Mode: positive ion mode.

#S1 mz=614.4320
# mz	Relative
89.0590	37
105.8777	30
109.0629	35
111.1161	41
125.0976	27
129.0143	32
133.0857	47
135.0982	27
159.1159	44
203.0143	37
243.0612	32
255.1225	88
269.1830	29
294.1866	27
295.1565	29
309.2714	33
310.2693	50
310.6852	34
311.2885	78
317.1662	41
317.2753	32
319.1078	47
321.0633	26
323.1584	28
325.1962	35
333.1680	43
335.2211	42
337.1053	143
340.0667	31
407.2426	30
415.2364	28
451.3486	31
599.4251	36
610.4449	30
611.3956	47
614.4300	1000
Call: Small ions: 159.1159 C12H15+, 133.0857 C6H13O3+, 111.1161 C8H15+, 89.0590 C4H9O2+. Commonly read as 133.0857 (polyethylene glycol unit), 89.0590 (polyethylene glycol unit), though other structures fit. Retention 532 s.

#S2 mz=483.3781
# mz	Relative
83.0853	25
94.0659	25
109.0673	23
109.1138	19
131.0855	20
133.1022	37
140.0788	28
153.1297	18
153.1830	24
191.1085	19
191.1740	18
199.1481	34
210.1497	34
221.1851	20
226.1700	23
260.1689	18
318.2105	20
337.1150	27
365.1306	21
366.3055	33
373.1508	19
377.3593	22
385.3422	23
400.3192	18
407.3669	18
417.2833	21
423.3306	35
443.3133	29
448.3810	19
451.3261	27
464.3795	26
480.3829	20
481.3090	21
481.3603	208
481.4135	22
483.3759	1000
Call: Small ions: 131.0855 C10H11+, 83.0853 C6H11+. Retention 535 s.

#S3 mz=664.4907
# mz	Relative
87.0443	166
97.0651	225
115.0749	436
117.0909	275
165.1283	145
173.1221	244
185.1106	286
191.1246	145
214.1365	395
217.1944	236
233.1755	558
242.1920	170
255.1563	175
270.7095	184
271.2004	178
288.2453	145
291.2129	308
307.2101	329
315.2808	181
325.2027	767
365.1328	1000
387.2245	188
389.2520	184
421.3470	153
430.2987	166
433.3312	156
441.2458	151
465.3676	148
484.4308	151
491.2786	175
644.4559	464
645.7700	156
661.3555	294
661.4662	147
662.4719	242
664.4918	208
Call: Ion formula probably C35H71NO8P+. This scan alone may not settle the call. Retention 530 s.

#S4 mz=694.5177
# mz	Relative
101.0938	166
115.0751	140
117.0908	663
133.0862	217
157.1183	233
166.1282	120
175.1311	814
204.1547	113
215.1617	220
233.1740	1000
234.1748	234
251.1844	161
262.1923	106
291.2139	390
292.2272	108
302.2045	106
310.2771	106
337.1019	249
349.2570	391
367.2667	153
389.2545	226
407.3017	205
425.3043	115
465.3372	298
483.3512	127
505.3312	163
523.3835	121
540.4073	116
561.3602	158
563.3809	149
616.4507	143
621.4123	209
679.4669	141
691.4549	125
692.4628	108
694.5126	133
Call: Small ions: 133.0862 C6H13O3+, 117.0908 C6H13O2+, 115.0751 C6H11O2+. Commonly read as 133.0862 (polyethylene glycol unit), though other structures fit. Retention 536 s.

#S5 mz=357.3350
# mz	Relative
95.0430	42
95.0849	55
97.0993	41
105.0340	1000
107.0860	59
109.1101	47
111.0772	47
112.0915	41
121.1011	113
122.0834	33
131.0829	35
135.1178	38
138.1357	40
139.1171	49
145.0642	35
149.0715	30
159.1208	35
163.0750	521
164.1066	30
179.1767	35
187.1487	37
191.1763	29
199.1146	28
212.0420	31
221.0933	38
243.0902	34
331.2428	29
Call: Fragments: 121.1011 C9H13+, 107.0860 C8H11+, 95.0849 C7H11+. Ion formula probably C22H45O3+. Retention 535 s.

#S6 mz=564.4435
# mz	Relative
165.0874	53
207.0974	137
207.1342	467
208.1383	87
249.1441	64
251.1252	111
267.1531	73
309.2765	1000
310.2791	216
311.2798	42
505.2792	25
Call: [M+NH4]+ of C30H58O8; a weak lead is CCCCCCCCC=CCCCCCCCC(=O)OCCOCCOCCOCCOCCOCCO or something close to it. Retention 534 s.
Structure candidates for C30H58O8 [M+NH4]+, most likely first: CCCCCCCCC=CCCCCCCCC(=O)OCCOCCOCCOCCOCCOCCO, p=0.64; something else, p=0.36

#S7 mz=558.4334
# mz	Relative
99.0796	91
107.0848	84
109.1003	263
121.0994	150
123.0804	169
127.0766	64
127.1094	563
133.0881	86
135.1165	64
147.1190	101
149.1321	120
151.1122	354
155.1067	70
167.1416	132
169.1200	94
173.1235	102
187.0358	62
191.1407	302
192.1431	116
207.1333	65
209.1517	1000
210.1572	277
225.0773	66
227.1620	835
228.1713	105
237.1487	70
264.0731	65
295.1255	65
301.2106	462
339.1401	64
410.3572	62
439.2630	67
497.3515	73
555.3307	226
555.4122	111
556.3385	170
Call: Ion formula probably C31H60NO7+. This scan alone may not settle the call. Retention 532 s.

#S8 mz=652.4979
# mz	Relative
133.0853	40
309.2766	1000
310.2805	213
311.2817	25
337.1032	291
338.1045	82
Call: [M+NH4]+ of C34H66O10; a weak lead is CCCCCCCCC=CCCCCCCCC(=O)OCCOCCOCCOCCOCCOCCOCCOCCO or something close to it. Class: Fatty Acyls. Retention 528 s.
Structure candidates for C34H66O10 [M+NH4]+, most likely first: CCCCCCCCC=CCCCCCCCC(=O)OCCOCCOCCOCCOCCOCCOCCOCCO, p=0.59; something else, p=0.41

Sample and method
Sample origin: Homo sapiens
Mass spectrometer: maXis
Study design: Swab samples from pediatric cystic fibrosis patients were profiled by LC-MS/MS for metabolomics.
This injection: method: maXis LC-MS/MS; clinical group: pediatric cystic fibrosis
Data set: Pediatric CF samples
